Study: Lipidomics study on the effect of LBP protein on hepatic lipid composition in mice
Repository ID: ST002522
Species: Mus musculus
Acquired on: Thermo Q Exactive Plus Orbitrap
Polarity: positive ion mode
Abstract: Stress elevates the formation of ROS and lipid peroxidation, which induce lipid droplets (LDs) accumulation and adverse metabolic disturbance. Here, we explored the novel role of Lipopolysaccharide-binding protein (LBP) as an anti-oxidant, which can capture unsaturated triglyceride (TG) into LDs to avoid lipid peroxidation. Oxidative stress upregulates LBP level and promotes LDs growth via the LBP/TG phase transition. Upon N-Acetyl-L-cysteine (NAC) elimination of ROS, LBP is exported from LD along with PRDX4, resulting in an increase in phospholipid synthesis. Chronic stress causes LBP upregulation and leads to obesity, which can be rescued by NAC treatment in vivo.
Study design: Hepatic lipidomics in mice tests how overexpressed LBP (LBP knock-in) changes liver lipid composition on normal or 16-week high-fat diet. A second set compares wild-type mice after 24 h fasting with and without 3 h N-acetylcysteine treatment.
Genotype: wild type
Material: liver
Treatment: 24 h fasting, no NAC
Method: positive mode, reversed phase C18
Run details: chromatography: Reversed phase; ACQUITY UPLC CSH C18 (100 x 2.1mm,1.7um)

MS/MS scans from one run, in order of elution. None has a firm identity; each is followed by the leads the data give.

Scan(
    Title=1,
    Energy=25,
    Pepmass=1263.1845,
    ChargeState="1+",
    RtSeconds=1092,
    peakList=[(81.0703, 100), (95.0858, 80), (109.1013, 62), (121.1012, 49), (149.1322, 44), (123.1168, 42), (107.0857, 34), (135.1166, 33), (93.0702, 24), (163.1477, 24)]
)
Fragments with one fitting formula: 163.1477 C12H19+, 149.1322 C11H17+, 135.1166 C10H15+, 123.1168 C9H15+, 121.1012 C9H13+, 109.1013 C8H13+, 107.0857 C8H11+, 95.0858 C7H11+, 93.0702 C7H9+, 81.0703 C6H9+.

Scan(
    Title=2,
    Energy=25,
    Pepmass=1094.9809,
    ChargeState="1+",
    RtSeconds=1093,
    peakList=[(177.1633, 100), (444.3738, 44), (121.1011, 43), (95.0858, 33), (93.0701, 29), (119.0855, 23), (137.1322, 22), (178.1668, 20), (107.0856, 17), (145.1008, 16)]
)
Fragments with one fitting formula: 145.1008 C11H13+, 137.1322 C10H17+, 121.1011 C9H13+, 119.0855 C9H11+, 107.0856 C8H11+, 95.0858 C7H11+, 93.0701 C7H9+.

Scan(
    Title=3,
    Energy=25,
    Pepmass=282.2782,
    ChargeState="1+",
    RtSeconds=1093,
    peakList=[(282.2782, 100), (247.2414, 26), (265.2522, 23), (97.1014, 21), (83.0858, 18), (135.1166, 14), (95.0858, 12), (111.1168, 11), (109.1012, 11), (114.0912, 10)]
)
Tentatively the lipid FA 18:1 amide (C18H35NO, [M+H]+). Estimated probability 0.63.
Peaks: 282.2782 C18H36NO+ (precursor) | 265.2522 C18H33O+ loss of NH3 | 247.2414 C18H31+ loss of H2O + NH3 | 135.1166 C10H15+ | 114.0912 C6H12NO+ | 111.1168 C8H15+ | 109.1012 C8H13+ | 97.1014 C7H13+ | 95.0858 C7H11+ | 83.0858 C6H11+

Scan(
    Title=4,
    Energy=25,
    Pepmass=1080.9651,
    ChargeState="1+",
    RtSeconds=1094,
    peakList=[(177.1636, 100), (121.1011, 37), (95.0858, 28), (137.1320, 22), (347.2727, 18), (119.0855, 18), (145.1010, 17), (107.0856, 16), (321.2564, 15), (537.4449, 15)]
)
Fragments with one fitting formula: 145.1010 C11H13+, 137.1320 C10H17+, 121.1011 C9H13+, 119.0855 C9H11+, 107.0856 C8H11+, 95.0858 C7H11+.

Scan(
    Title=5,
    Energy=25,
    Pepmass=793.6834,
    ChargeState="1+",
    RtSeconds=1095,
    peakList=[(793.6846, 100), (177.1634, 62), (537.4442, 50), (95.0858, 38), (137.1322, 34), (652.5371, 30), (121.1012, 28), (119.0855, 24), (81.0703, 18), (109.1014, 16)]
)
Fragments with one fitting formula: 137.1322 C10H17+, 121.1012 C9H13+, 119.0855 C9H11+, 109.1014 C8H13+, 95.0858 C7H11+, 81.0703 C6H9+.

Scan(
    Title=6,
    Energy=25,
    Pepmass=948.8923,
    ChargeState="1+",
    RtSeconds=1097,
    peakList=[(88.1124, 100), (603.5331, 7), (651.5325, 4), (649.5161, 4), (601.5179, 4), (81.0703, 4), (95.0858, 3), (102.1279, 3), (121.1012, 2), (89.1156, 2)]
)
Ion formula C60H118NO6+; adduct and structure open. A better scan would help confirm this. Estimated probability 0.93.

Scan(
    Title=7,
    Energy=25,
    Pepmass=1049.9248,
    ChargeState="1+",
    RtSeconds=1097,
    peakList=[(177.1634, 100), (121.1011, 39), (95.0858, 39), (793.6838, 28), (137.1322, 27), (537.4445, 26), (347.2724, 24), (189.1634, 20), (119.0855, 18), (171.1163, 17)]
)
Tentative composition C72H121O4+. This ion alone may not settle the call. Estimated probability 0.75.
Peaks: 793.6838 C56H89O2+ | 347.2724 C26H35+ | 189.1634 C14H21+ | 177.1634 C13H21+ | 171.1163 C13H15+ | 137.1322 C10H17+ | 121.1011 C9H13+ | 119.0855 C9H11+ | 95.0858 C7H11+

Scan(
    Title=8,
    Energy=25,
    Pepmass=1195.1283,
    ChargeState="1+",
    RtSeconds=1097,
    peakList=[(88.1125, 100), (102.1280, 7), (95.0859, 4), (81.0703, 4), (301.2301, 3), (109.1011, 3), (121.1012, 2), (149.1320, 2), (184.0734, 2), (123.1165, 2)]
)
Fragments with one fitting formula: 102.1280 C6H16N+, 88.1125 C5H14N+.
